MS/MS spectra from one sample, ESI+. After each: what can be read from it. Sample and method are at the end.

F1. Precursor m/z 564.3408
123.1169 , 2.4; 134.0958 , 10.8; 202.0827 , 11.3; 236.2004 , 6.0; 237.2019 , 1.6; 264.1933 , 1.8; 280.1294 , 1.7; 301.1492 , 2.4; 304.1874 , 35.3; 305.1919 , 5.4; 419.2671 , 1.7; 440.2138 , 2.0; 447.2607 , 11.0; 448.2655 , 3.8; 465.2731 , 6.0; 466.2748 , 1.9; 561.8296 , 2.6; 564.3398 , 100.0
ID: Small ions: 134.0958 C9H12N+, 123.1169 C9H15+. Eluted at 394 s.

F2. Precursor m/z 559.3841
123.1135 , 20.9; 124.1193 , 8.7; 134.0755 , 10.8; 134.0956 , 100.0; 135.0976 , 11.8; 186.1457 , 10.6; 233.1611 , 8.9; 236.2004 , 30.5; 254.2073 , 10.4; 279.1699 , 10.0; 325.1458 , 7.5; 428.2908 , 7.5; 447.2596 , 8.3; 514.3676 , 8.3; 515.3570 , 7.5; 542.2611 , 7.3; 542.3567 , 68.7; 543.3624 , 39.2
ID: Neutral losses: NH3 to 542.3567. Small ions: 134.0956 C9H12N+. Eluted at 403 s.

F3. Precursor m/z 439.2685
97.0661 , 8.4; 99.0447 , 17.9 = C5H7O2+; 117.0545 , 7.8 = C5H9O3+; 119.0854 , 6.5 = C9H11+; 133.0997 , 8.1; 165.0899 , 11.1 = C10H13O2+; 167.1075 , 13.3; 185.1171 , 10.0 = C10H17O3+; 217.1571 , 12.1 = C15H21O+; 235.1696 , 28.3 = C15H23O2+; 241.1054 , 34.1 = C12H17O5+ loss of C12H22O2; 283.1536 , 44.0 = C15H23O5+ loss of C9H16O2; 284.1600 , 10.0 = C15H24O5+•; 301.1573 , 7.9; 311.1467 , 29.2 = C16H23O6+ loss of C8H16O; 312.1501 , 7.5; 421.2555 , 13.9 = C24H37O6+ loss of H2O; 439.2687 , 100.0 = C24H39O7+ precursor
ID: Ion formula probably C24H39O7+. Confidence 0.57. Eluted at 403 s.

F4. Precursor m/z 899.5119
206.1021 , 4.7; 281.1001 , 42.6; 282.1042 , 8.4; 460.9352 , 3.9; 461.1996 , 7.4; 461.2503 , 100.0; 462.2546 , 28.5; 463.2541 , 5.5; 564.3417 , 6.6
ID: Ion formula probably C48H76NaO14+. Confidence 0.65. Eluted at 404 s.

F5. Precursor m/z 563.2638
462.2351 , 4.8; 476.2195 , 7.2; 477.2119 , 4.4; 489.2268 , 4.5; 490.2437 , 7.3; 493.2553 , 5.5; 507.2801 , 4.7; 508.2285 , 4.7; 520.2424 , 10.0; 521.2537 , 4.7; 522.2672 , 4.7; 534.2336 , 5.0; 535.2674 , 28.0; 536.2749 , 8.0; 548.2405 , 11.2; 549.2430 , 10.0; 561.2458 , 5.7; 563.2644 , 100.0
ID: Neutral losses: CO to 535.2674, C2H2O to 521.2537. Eluted at 520 s.

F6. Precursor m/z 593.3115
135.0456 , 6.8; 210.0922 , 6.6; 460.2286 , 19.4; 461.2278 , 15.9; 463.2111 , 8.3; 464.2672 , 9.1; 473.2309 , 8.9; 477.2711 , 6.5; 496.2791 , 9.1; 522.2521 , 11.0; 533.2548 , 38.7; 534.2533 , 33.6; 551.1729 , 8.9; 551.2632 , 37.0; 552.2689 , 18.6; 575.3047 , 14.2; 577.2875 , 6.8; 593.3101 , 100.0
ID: Neutral losses: C3H6 to 551.2632, C5H7NO3 to 464.2672. Eluted at 548 s.

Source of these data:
Sample origin: Alcyonacea (coral)
MS platform: maXis 4G
Preparation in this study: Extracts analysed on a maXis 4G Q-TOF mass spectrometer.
Study design: Extracts of coral samples and some cyanobacterial collections were profiled by LC-MS/MS for a GNPS molecular networking survey.
Material: coral extract
Method: maXis 4G, LC-MS/MS
Dataset: SIO coral
